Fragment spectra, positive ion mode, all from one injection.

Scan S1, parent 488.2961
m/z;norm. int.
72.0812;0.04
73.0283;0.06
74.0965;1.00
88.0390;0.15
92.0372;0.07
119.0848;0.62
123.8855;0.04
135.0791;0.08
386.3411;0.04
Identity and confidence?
Formula candidates: C28H42NO6+ 0.72. Assuming C28H42NO6+: fragment formulas: 135.0791 C9H11O+, 119.0848 C9H11+, 88.0390 C3H6NO2+, 74.0965 C4H12N+, 73.0283 C3H5O2+, 72.0812 C4H10N+. It comes off at 15.2 min.

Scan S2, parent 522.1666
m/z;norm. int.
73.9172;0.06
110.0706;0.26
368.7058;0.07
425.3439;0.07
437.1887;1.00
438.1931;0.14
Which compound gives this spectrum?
Fragments with one fitting formula: 110.0706 C5H8N3+. Formula candidates: C22H33N3NaO6S2+ 0.09. It comes off at 15.2 min.

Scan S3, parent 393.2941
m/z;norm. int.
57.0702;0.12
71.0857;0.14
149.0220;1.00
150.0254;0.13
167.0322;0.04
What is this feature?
The ion is C22H42NaO4+. It comes off at 15.5 min.

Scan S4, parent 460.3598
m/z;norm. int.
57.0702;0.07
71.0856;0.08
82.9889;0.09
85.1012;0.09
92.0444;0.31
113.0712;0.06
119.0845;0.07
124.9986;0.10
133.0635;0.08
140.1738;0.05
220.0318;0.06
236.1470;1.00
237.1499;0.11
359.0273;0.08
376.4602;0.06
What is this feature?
Ion formula probably C25H50NO6+. (p = 0.69). It comes off at 16.5 min.
Peaks:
m/z 236.1470 C10H22NO5+
m/z 133.0635 C9H9O+
m/z 119.0845 C9H11+
m/z 85.1012 C6H13+
m/z 71.0856 C5H11+
m/z 57.0702 C4H9+

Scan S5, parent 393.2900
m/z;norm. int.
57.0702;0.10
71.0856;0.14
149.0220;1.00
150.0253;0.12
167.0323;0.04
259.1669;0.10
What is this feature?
Fragments with one fitting formula: 71.0856 C5H11+, 57.0702 C4H9+. It comes off at 14.6 min.

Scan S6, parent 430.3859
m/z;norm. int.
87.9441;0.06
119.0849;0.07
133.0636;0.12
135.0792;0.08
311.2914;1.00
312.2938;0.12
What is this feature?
[M]+ of C25H52NO4; a weak lead is bis(2-hydroxyethyl)-methyl-(2-octadecanoyloxyethyl)azanium, CCCCCCCCCCCCCCCCCC(=O)OCC[N+](C)(CCO)CCO or something close to it. (p = 0.60). It comes off at 16.5 min.
Peaks:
m/z 311.2914 C20H39O2+ (loss of C5H13NO2)
m/z 135.0792 C9H11O+
m/z 133.0636 C9H9O+
m/z 119.0849 C9H11+
Candidates, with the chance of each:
bis(2-hydroxyethyl)-methyl-(2-octadecanoyloxyethyl)azanium, CCCCCCCCCCCCCCCCCC(=O)OCC[N+](C)(CCO)CCO as [M]+ (60%)
2-(2-prop-2-enoxyethoxy)ethyl octadecanoate, C=CCOCCOCCOC(=O)CCCCCCCCCCCCCCCCC as [M+NH4]+ (4%)
2-[2-[2-(methylamino)ethoxy]ethoxy]ethyl octadecanoate, CCCCCCCCCCCCCCCCCC(=O)OCCOCCOCCNC as [M+H]+ (3%)
something else (33%)

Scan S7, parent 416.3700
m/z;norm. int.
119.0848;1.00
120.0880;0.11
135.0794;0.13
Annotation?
Ion formula probably C24H50NO4+. The call may need more than this one scan. (p = 0.56). It comes off at 15.3 min.
Peaks:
m/z 135.0794 C9H11O+
m/z 119.0848 C9H11+
Candidates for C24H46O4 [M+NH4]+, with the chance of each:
CCCCCCC=CCCCCCCCC(=O)OCCOCCOCCCC (in silico) (12%)
something else (88%)

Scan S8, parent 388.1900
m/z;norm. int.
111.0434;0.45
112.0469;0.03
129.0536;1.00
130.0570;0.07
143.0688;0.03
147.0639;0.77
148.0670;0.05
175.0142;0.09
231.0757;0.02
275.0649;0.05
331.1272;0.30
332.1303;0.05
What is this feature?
Fragments with one fitting formula: 129.0536 C6H9O3+, 111.0434 C6H7O2+. It comes off at 14.9 min.

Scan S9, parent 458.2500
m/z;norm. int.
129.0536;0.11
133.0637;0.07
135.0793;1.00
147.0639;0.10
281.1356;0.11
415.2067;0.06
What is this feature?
Ion formula probably C26H36NO6+. (p = 0.58). It comes off at 15.2 min.
Peaks:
m/z 415.2067 C24H31O6+ (loss of C2H5N)
m/z 281.1356 C15H21O5+ (loss of C11H15NO)
m/z 147.0639 C6H11O4+
m/z 135.0793 C9H11O+
m/z 133.0637 C9H9O+
m/z 129.0536 C6H9O3+

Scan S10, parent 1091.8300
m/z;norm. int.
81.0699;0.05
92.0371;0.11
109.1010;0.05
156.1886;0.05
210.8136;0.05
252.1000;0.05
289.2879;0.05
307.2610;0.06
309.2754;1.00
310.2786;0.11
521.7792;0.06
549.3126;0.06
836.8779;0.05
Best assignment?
Fragments with one fitting formula: 109.1010 C8H13+, 81.0699 C6H9+. It comes off at 16.6 min.

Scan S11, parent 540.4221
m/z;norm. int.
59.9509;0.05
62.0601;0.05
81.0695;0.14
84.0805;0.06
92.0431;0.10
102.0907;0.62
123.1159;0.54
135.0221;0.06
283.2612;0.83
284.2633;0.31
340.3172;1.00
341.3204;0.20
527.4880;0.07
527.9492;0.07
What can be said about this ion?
C31H58NO6+; most likely C31H57NO6 as [M+H]+. No structure assigned. Class: Fatty Acyls. (p = 0.79). It comes off at 16.4 min.
Peaks:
m/z 340.3172 C21H42NO2+
m/z 283.2612 C18H35O2+
m/z 123.1159 C9H15+
m/z 102.0907 C5H12NO+
m/z 84.0805 C5H10N+
m/z 81.0695 C6H9+
m/z 62.0601 C2H8NO+
Candidates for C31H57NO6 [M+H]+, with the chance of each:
CCCCCCCCCCCCCCCC(=O)OCCN1C(C)(C)CC(OC(=O)CCC(=O)O)CC1(C)C (in silico) (23%)
something else (77%)

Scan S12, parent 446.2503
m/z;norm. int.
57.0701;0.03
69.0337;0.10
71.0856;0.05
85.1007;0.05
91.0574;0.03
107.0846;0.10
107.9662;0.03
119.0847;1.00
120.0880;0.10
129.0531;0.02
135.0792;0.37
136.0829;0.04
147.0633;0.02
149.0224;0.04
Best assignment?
C25H36NO6+; most likely C25H32O6 as [M+NH4]+. No structure assigned. (p = 0.87). It comes off at 15.8 min.
Peaks:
m/z 149.0224 C8H5O3+
m/z 135.0792 C9H11O+
m/z 119.0847 C9H11+
m/z 107.0846 C8H11+
m/z 85.1007 C6H13+
m/z 71.0856 C5H11+
m/z 69.0337 C4H5O+
Candidates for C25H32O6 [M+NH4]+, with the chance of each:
Cc1ccc(C2OC(C(O)CO)C3OC(c4ccc(C)c(C)c4)OC(C)C3O2)cc1C (13%)
Cc1ccc(C2OC3COC(c4ccc(C(C)C)cc4)OC3C(C(O)CO)O2)cc1C (9%)
Cc1ccc(C2OCC3OC(c4ccc(C(C)C)cc4)OC(C(O)CO)C3O2)cc1C (5%)
something else (73%)

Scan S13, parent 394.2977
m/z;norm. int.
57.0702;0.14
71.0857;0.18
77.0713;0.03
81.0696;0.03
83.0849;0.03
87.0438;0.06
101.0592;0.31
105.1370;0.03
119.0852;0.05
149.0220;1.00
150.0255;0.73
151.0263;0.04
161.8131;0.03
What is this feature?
Fragments with one fitting formula: 119.0852 C9H11+, 101.0592 C5H9O2+, 87.0438 C4H7O2+, 71.0857 C5H11+, 57.0702 C4H9+. It comes off at 15.7 min.

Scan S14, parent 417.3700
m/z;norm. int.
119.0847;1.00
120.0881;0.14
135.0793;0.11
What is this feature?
Formula candidates: C28H49O2+ 0.78. If right, neutral C28H48O2, [M+H]+. Assuming C28H49O2+: peaks explained: 135.0793 C9H11O+, 119.0847 C9H11+. It comes off at 15.3 min.

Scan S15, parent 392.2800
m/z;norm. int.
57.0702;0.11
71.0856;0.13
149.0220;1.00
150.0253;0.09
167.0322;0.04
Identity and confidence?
Formula candidates: C20H42NO4S+ 0.85. If right, neutral C20H41NO4S, [M+H]+. Assuming C20H42NO4S+: fragments: 71.0856 C5H11+, 57.0702 C4H9+. It comes off at 15.8 min.

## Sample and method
Species: Theonella swinhoei
Acquired on: Q Exactive
Run details: strain: yellow chemotype
Data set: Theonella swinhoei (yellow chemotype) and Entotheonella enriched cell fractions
